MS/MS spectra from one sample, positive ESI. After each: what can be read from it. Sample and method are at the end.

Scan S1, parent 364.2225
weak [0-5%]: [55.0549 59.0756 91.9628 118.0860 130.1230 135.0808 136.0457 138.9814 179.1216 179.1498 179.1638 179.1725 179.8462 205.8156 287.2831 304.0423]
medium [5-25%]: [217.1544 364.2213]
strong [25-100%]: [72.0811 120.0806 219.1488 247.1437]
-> [M+H]+ of C19H29N3O4; a weak lead is Val-Phe-Val, CC(C)C(N)C(=O)NC(Cc1ccccc1)C(=O)NC(C(=O)O)C(C)C or something close to it. Class: Polypeptides. Confidence 0.52. Observed at 8.0 min.
Peak assignments: m/z 364.2213 C19H30N3O4+ (precursor) | m/z 247.1437 C14H19N2O2+ | m/z 219.1488 C13H19N2O+ | m/z 217.1544 C10H21N2O3+ | m/z 120.0806 C8H10N+ | m/z 72.0811 C4H10N+
Chance of each structure for C19H29N3O4 [M+H]+: Phe-Val-Val, CC(C)C(NC(=O)C(NC(=O)C(N)Cc1ccccc1)C(C)C)C(=O)O, p=0.30 | Val-Phe-Val, CC(C)C(N)C(=O)NC(Cc1ccccc1)C(=O)NC(C(=O)O)C(C)C, p=0.05 | something else, p=0.65

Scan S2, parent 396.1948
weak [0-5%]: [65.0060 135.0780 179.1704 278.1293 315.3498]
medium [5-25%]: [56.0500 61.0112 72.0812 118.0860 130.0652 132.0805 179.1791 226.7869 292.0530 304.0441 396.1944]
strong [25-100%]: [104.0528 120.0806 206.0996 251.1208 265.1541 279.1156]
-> Likely formula C19H29N3O4S ([M+H]+, ion C19H30N3O4S+). Confidence 0.75. Observed at 8.1 min.
Peak assignments: m/z 396.1944 C19H30N3O4S+ (precursor) | m/z 279.1156 C14H19N2O2S+ | m/z 265.1541 C14H21N2O3+ | m/z 251.1208 C13H19N2OS+ | m/z 206.0996 C12H16NS+ | m/z 179.1791 C13H23+ | m/z 132.0805 C9H10N+ | m/z 130.0652 C9H8N+ | m/z 120.0806 C8H10N+ | m/z 118.0860 C5H12NO2+ | m/z 104.0528 C4H10NS+ | m/z 72.0812 C4H10N+ | m/z 65.0060 CH5OS+ | m/z 61.0112 C2H5S+ | m/z 56.0500 C3H6N+
Chance of each structure for C19H29N3O4S [M+H]+: Met-Phe-Val, CSCCC(N)C(=O)NC(Cc1ccccc1)C(=O)NC(C(=O)O)C(C)C, p=0.21 | Phe-Met-Val, CSCCC(NC(=O)C(N)Cc1ccccc1)C(=O)NC(C(=O)O)C(C)C, p=0.15 | CCOC(=O)C(C)NC(=O)C(Cc1ccccc1)NC(=O)C(N)CCSC (in silico), p=0.03 | CCCC(NC(=O)C(Cc1ccccc1)NC(=O)C(N)CCSC)C(=O)O (in silico), p=0.03 | something else, p=0.58

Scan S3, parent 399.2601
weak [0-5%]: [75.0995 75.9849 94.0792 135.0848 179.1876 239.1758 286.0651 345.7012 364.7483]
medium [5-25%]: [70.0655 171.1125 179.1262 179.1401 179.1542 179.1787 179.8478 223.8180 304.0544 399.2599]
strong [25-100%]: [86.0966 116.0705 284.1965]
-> Likely formula C19H34N4O5 ([M+H]+, ion C19H35N4O5+). This scan alone may not settle the call. Confidence 0.79. Observed at 8.1 min.
Peak assignments: m/z 399.2599 C19H35N4O5+ (precursor) | m/z 284.1965 C14H26N3O3+ | m/z 239.1758 C13H23N2O2+ | m/z 179.1787 C13H23+ | m/z 179.1542 C11H19N2+ | m/z 171.1125 C8H15N2O2+ | m/z 116.0705 C5H10NO2+ | m/z 86.0966 C5H12N+ | m/z 70.0655 C4H8N+

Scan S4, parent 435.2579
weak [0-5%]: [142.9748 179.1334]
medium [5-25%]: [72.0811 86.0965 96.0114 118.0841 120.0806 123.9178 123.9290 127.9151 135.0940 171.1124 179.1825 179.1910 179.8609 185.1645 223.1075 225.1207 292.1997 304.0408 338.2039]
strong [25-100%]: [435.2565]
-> Likely formula C20H36N4O5 ([M+Na]+, ion C20H36N4NaO5+). Class: Polypeptides. Another ion of the same compound would help confirm this. Confidence 0.84. Observed at 8.2 min.
Peak assignments: m/z 435.2565 C20H36N4NaO5+ (precursor) | m/z 338.2039 C15H29N3NaO4+ (C5H7NO lost) | m/z 292.1997 C14H27N3NaO2+ | m/z 225.1207 C9H18N2NaO3+ | m/z 223.1075 C11H15N2O3+ | m/z 185.1645 C10H21N2O+ | m/z 171.1124 C8H15N2O2+ | m/z 120.0806 C8H10N+ | m/z 86.0965 C5H12N+ | m/z 72.0811 C4H10N+

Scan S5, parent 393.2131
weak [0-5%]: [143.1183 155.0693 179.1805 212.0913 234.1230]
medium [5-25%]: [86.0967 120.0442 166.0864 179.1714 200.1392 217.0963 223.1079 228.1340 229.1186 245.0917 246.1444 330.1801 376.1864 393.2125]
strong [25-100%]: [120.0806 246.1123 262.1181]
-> Likely formula C19H28N4O5 ([M+H]+, ion C19H29N4O5+). Class: Polypeptides. Confidence 0.94. Observed at 8.1 min.
Peak assignments: m/z 393.2125 C19H29N4O5+ (precursor) | m/z 376.1864 C19H26N3O5+ (NH3 lost) | m/z 330.1801 C18H24N3O3+ (CH5NO2 lost) | m/z 262.1181 C13H16N3O3+ | m/z 246.1444 C10H20N3O4+ | m/z 246.1123 C14H16NO3+ | m/z 245.0917 C13H13N2O3+ | m/z 234.1230 C12H16N3O2+ | m/z 229.1186 C10H17N2O4+ | m/z 228.1340 C10H18N3O3+ | m/z 223.1079 C11H15N2O3+ | m/z 217.0963 C12H13N2O2+ | m/z 212.0913 C10H14NO4+ | m/z 200.1392 C9H18N3O2+ | m/z 166.0864 C9H12NO2+ | m/z 155.0693 C8H11O3+ | m/z 143.1183 C7H15N2O+ | m/z 120.0806 C8H10N+ | m/z 120.0442 C7H6NO+ | m/z 86.0967 C5H12N+
Chance of each structure for C19H28N4O5 [M+H]+: Phe-Asn-Ile, CCC(C)C(NC(=O)C(CC(N)=O)NC(=O)C(N)Cc1ccccc1)C(=O)O, p=0.12 | Phe-Asn-Leu, CC(C)CC(NC(=O)C(CC(N)=O)NC(=O)C(N)Cc1ccccc1)C(=O)O, p=0.04 | something else, p=0.84

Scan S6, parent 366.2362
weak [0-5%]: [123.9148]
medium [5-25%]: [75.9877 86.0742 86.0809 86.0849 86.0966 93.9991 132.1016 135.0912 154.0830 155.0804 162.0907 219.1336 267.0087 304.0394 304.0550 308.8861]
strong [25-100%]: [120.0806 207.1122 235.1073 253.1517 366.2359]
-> Likely formula C17H33N3O4 ([M+Na]+, ion C17H33N3NaO4+). This scan alone may not settle the call. Confidence 0.78. Observed at 8.2 min.
Peak assignments: m/z 366.2359 C17H33N3NaO4+ (precursor) | m/z 253.1517 C11H22N2NaO3+ | m/z 219.1336 C9H19N2O4+ | m/z 162.0907 C10H12NO+ | m/z 155.0804 C7H11N2O2+ | m/z 154.0830 C6H13NNaO2+ | m/z 135.0912 C8H11N2+ | m/z 132.1016 C6H14NO2+ | m/z 120.0806 C8H10N+ | m/z 86.0966 C5H12N+

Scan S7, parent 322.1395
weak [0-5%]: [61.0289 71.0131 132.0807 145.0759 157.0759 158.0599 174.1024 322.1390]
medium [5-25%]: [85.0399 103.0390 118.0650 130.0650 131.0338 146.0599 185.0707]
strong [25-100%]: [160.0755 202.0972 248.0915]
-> Ion formula probably C15H20N3O5+. Confidence 0.51. Observed at 8.0 min.
Peak assignments: m/z 322.1390 C15H20N3O5+ (precursor) | m/z 248.0915 C13H14NO4+ (C2H6N2O lost) | m/z 202.0972 C11H12N3O+ | m/z 185.0707 C11H9N2O+ | m/z 174.1024 C10H12N3+ | m/z 160.0755 C10H10NO+ | m/z 158.0599 C10H8NO+ | m/z 146.0599 C9H8NO+ | m/z 131.0338 C5H7O4+ | m/z 130.0650 C9H8N+ | m/z 118.0650 C8H8N+ | m/z 103.0390 C4H7O3+ | m/z 85.0399 C3H5N2O+

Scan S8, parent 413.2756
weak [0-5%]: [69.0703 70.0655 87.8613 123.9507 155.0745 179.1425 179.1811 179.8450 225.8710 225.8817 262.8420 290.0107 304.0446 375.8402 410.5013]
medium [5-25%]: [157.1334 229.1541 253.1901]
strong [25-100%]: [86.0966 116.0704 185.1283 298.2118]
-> [M+H]+ of C20H36N4O5; a weak lead is CCC(C)C(N)C(=O)NC(CC(C)C)C(=O)NC(C)C(=O)N1CCCC1C(=O)O or something close to it. Class: Polypeptides. Confidence 0.52. Observed at 8.2 min.
Peak assignments: m/z 298.2118 C15H28N3O3+ | m/z 253.1901 C14H25N2O2+ | m/z 229.1541 C11H21N2O3+ | m/z 185.1283 C9H17N2O2+ | m/z 157.1334 C8H17N2O+ | m/z 116.0704 C5H10NO2+ | m/z 86.0966 C5H12N+ | m/z 70.0655 C4H8N+

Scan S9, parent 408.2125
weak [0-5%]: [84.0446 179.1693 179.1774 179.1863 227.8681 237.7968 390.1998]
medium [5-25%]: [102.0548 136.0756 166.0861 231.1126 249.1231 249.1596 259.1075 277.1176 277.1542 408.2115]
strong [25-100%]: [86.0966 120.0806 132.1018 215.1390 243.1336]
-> [M+H]+ of C20H29N3O6; a weak lead is Glu-Ile-Phe, CCC(C)C(NC(=O)C(N)CCC(=O)O)C(=O)NC(Cc1ccccc1)C(=O)O or something close to it. Class: Polypeptides. Confidence 0.52. Observed at 8.2 min.
Peak assignments: m/z 408.2115 C20H30N3O6+ (precursor) | m/z 277.1542 C15H21N2O3+ | m/z 277.1176 C14H17N2O4+ | m/z 259.1075 C14H15N2O3+ | m/z 249.1596 C14H21N2O2+ | m/z 249.1231 C13H17N2O3+ | m/z 243.1336 C11H19N2O4+ | m/z 231.1126 C13H15N2O2+ | m/z 215.1390 C10H19N2O3+ | m/z 166.0861 C9H12NO2+ | m/z 136.0756 C8H10NO+ | m/z 132.1018 C6H14NO2+ | m/z 120.0806 C8H10N+ | m/z 102.0548 C4H8NO2+ | m/z 86.0966 C5H12N+
Chance of each structure for C20H29N3O6 [M+H]+: Glu-Phe-Ile, CCC(C)C(NC(=O)C(Cc1ccccc1)NC(=O)C(N)CCC(=O)O)C(=O)O, p=0.10 | Glu-Ile-Phe, CCC(C)C(NC(=O)C(N)CCC(=O)O)C(=O)NC(Cc1ccccc1)C(=O)O, p=0.07 | something else, p=0.83

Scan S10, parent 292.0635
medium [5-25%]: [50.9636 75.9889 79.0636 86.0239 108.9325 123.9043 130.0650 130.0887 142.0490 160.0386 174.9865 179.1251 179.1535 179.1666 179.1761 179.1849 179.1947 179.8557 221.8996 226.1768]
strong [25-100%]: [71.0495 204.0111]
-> Small ions: 130.0650 C9H8N+, 86.0239 C3H4NO2+. Formula: undetermined. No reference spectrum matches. Observed at 8.2 min.

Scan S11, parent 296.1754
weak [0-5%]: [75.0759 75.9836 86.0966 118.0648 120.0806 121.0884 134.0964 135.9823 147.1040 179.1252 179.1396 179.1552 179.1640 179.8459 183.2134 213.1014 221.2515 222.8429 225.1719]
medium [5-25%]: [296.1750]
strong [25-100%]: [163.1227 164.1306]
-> Small ions: 163.1227 C10H15N2+. Formula candidates: C18H22N3O+ (68% of fragment height). Top candidate: [M+H]+ of C18H21N3O. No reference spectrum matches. Observed at 8.0 min.

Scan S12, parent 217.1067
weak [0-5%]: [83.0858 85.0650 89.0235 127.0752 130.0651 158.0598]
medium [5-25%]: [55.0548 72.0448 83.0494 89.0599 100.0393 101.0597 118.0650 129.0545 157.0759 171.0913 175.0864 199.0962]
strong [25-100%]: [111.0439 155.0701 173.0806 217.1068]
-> Tentatively Lactone G (AA-DEG), O=C1CCCCC(=O)OCCOCCO1 (C10H16O5, [M+H]+). Confidence 0.60. Observed at 8.0 min.
Peak assignments: m/z 217.1068 C10H17O5+ (precursor) | m/z 199.0962 C10H15O4+ (H2O lost) | m/z 173.0806 C8H13O4+ (C2H4O lost) | m/z 155.0701 C8H11O3+ (C2H6O2 lost) | m/z 129.0545 C6H9O3+ (C4H8O2 lost) | m/z 111.0439 C6H7O2+ | m/z 101.0597 C5H9O2+ | m/z 89.0599 C4H9O2+ | m/z 85.0650 C5H9O+ | m/z 83.0494 C5H7O+ | m/z 55.0548 C4H7+
Chance of each structure for C10H16O5 [M+H]+: Lactone G (AA-DEG), O=C1CCCCC(=O)OCCOCCO1, p=0.60 | something else, p=0.40

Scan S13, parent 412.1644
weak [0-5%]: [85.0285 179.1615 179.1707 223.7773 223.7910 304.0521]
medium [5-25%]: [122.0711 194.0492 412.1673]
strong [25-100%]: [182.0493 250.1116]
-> Likely formula C17H25N5O5S ([M+H]+, ion C17H26N5O5S+). Class: Purine nucleosides. Confidence 0.88. Observed at 8.0 min.
Peak assignments: m/z 412.1673 C17H26N5O5S+ (precursor) | m/z 250.1116 C11H16N5S+ | m/z 194.0492 C7H8N5S+ | m/z 182.0493 C6H8N5S+ | m/z 122.0711 C6H8N3+
Chance of each structure for C17H25N5O5S [M+H]+: CSc1nc(NCC=C(C)C)c2ncn(C3OC(CO)C(O)C(O)C3O)c2n1 (in silico), p=0.21 | something else, p=0.79

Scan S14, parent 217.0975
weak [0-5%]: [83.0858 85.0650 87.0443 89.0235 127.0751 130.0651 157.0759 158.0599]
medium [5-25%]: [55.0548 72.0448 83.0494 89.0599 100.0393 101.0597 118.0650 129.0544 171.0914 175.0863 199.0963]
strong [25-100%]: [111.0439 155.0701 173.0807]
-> Precursor loses C2H2O to 175.0863. Small ions: 171.0914 C11H11N2+, 118.0650 C8H8N+, 111.0439 C6H7O2+, 101.0597 C5H9O2+, 89.0599 C4H9O2+, 83.0494 C5H7O+. Formula: undetermined. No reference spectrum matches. Observed at 8.0 min.

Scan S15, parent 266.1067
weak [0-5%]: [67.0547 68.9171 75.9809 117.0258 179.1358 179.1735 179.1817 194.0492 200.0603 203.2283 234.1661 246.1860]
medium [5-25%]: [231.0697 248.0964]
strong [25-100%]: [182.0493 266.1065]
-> [M+H]+ of C11H15N5OS, probably CSc1nc(NCC=C(C)CO)c2[nH]cnc2n1. Class: Imidazopyrimidines. Confidence 0.79. Observed at 8.1 min.
Peak assignments: m/z 266.1065 C11H16N5OS+ (precursor) | m/z 248.0964 C11H14N5S+ (H2O lost) | m/z 231.0697 C11H11N4S+ (H2O + NH3 lost) | m/z 182.0493 C6H8N5S+ (*Nc1nc(SC)nc2nc[nH]c12)
Chance of each structure for C11H15N5OS [M+H]+: CSc1nc(NCC=C(C)CO)c2[nH]cnc2n1, p=0.79 | something else, p=0.21

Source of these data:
Sample metadata: run type: pooled QC; method: positive ionization, MS/MS, C18 HPLC-HRMS
Study: Comparative metabolomics with Metaboseek reveals functions of peroxisomal alpha-oxidation in C. elegans
Repository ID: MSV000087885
